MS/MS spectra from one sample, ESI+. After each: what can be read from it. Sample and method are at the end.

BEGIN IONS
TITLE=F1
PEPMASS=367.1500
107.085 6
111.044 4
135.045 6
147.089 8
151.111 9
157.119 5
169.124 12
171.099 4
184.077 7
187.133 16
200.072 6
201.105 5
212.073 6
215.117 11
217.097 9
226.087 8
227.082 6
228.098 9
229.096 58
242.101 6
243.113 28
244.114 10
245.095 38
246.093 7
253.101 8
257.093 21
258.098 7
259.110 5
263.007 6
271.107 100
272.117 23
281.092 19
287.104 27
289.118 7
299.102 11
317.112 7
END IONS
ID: Fragments: 287.104 C15H15N2O4+, 281.092 C16H13N2O3+, 271.107 C15H15N2O3+, 243.113 C14H15N2O2+, 229.096 C13H13N2O2+, 187.133 C10H19O3+. C17H23N2O7+; most likely C17H22N2O7 as [M+H]+. No structure assigned. Elutes at 138 s.

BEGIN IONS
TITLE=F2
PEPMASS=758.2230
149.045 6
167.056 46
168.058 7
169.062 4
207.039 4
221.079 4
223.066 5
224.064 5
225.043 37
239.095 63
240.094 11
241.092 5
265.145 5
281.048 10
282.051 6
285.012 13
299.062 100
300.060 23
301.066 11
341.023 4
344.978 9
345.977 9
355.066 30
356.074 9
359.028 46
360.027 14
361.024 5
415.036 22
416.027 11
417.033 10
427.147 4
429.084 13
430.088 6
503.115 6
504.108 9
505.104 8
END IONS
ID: Reads as siloxane background ion. Elutes at 103 s.

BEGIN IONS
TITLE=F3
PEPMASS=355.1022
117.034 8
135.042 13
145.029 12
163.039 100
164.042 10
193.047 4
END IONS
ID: Formula: undetermined. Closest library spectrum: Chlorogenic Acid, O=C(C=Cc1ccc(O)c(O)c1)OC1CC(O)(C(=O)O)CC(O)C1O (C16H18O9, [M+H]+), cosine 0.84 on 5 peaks; too weak to name it. Elutes at 78 s.

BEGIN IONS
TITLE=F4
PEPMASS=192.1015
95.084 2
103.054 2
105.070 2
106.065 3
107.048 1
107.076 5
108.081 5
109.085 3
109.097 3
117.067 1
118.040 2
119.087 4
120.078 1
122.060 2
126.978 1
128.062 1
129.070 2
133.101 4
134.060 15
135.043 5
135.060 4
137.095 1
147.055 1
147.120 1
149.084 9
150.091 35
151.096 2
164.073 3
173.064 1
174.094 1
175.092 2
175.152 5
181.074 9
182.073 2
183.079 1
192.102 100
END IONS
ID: Neutral losses: C2H2O to 150.091. The ion is C11H14NO2+. This scan alone may not settle the call. Elutes at 140 s.

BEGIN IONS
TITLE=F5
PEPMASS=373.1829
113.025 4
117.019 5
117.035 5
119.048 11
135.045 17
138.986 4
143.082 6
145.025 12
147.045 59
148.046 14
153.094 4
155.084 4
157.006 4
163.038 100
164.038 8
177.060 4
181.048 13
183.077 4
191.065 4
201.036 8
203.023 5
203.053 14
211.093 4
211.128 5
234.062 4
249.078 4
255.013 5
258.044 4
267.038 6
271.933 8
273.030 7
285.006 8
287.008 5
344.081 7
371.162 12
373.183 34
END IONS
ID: Tentative composition C16H30NaO8+. The call may need more than this one scan. Elutes at 124 s.

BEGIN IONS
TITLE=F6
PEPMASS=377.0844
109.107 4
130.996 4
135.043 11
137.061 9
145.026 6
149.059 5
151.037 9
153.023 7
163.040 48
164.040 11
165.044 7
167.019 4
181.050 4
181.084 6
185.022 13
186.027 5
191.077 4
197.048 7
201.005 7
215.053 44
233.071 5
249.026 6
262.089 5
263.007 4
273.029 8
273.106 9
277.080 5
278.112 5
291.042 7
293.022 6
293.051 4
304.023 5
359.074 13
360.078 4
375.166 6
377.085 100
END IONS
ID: Neutral losses: H2O to 359.074. Main product ions: 359.074 C16H16NaO8+, 215.053 C7H12NaO6+, 151.037 C6H8NaO3+, 149.059 C9H9O2+, 145.026 C7H6NaO2+, 130.996 C4H3O5+. The ion is C16H18NaO9+. Elutes at 122 s.

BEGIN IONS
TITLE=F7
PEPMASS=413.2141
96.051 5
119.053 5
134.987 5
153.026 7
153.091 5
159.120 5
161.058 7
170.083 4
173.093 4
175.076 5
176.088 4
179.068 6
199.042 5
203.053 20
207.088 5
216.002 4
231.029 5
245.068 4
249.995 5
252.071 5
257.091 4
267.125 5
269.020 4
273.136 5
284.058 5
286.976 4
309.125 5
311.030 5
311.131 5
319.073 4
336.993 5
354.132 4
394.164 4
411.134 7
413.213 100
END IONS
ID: Fragments: 203.053 C6H12NaO6+, 161.058 C8H10NaO2+. Tentative composition C19H34NaO8+. Elutes at 135 s.

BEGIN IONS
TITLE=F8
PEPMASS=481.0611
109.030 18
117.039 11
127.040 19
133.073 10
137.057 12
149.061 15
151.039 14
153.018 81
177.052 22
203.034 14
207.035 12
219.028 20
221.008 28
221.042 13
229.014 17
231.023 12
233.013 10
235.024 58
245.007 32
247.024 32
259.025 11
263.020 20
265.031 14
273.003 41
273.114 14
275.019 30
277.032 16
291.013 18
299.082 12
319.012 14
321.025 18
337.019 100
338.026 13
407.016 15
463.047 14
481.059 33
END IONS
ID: Peaks explained: 337.019 C14H9O10+, 275.019 C13H7O7+, 247.024 C12H7O6+, 235.024 C11H7O6+, 219.028 C11H7O5+, 153.018 C7H5O4+. Tentative composition C20H17O14+. Elutes at 139 s.

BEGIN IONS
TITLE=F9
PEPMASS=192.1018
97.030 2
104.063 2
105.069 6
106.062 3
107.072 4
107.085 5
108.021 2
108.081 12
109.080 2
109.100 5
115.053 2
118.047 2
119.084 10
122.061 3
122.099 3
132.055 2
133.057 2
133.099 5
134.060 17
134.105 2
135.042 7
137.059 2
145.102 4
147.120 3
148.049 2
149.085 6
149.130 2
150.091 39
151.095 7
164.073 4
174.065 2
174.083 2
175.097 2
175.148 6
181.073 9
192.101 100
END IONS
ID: Neutral losses: C2H2O to 150.091. The ion is C11H14NO2+. This scan alone may not settle the call. Elutes at 138 s.

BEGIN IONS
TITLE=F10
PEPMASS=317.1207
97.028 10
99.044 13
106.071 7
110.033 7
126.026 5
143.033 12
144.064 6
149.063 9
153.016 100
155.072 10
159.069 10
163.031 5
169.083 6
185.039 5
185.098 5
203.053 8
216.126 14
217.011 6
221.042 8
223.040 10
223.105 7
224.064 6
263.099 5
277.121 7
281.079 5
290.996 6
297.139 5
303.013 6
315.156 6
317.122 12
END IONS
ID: Tentative composition C12H22NaO8+. The call may need more than this one scan. Elutes at 85 s.

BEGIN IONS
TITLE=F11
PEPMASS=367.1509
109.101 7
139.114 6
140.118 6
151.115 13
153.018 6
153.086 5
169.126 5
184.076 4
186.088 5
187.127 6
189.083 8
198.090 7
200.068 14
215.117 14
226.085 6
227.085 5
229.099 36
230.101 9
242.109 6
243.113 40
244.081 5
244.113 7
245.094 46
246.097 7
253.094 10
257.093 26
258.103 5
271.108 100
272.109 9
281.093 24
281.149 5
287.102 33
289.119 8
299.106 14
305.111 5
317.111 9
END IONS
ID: Assigned ions: 271.108 C15H15N2O3+, 243.113 C14H15N2O2+. C17H23N2O7+; most likely C17H22N2O7 as [M+H]+. No structure assigned. Elutes at 140 s.

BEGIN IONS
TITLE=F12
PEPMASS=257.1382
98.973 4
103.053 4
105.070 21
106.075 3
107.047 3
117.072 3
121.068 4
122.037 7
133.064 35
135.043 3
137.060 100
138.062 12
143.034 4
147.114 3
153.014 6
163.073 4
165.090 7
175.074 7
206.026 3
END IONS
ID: C13H21O5+; most likely C13H20O5 as [M+H]+. No structure assigned. This scan alone may not settle the call. Elutes at 141 s.
Possible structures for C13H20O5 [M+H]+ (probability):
2-[4-(3-Hydroxypropyl)-2-methoxyphenoxy]-1,3-propanediol, COc1cc(CCCO)ccc1OC(CO)CO: 0.18
other: 0.82

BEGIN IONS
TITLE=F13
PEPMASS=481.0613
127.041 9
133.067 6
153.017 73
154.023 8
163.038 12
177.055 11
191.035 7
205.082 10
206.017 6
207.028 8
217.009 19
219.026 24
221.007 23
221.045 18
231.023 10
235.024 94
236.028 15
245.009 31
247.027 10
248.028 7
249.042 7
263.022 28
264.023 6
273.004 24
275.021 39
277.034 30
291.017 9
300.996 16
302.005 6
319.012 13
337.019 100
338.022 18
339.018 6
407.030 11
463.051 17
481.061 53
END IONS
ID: Neutral losses: H2O to 463.051. Assigned ions: 337.019 C14H9O10+, 235.024 C11H7O6+, 153.017 C7H5O4+. Tentative composition C20H17O14+. Elutes at 146 s.

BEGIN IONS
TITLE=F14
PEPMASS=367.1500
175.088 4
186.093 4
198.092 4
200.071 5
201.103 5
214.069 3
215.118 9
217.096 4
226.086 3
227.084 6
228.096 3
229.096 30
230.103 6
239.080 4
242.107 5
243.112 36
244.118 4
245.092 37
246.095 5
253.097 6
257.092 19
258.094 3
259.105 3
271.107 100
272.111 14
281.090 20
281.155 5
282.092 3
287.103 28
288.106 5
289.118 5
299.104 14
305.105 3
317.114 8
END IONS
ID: Fragments: 271.107 C15H15N2O3+, 245.092 C13H13N2O3+, 243.112 C14H15N2O2+. C17H23N2O7+; most likely C17H22N2O7 as [M+H]+. No structure assigned. Elutes at 148 s.

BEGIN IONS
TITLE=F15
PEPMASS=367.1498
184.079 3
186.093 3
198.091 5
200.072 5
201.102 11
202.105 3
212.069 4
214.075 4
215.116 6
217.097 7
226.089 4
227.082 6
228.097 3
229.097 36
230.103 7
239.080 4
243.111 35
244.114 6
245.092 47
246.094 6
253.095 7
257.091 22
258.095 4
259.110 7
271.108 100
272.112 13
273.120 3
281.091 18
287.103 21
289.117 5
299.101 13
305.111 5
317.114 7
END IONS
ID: Fragments: 271.108 C15H15N2O3+, 245.092 C13H13N2O3+. C17H23N2O7+; most likely C17H22N2O7 as [M+H]+. No structure assigned. Elutes at 149 s.

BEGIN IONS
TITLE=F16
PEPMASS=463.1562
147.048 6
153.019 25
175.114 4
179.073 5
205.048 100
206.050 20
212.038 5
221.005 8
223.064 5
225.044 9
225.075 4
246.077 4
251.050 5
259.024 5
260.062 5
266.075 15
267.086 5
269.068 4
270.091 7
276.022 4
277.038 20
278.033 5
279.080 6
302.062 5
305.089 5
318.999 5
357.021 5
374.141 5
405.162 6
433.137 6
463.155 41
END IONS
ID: Tentative composition C21H28NaO10+. This scan alone may not settle the call. Elutes at 132 s.

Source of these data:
Organism or sample type: Acer (maple)
Acquired on: maXis
Extract: dichloromethane-methanol (2:1)
Method: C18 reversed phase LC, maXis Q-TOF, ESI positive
Material: maple leaves
Project: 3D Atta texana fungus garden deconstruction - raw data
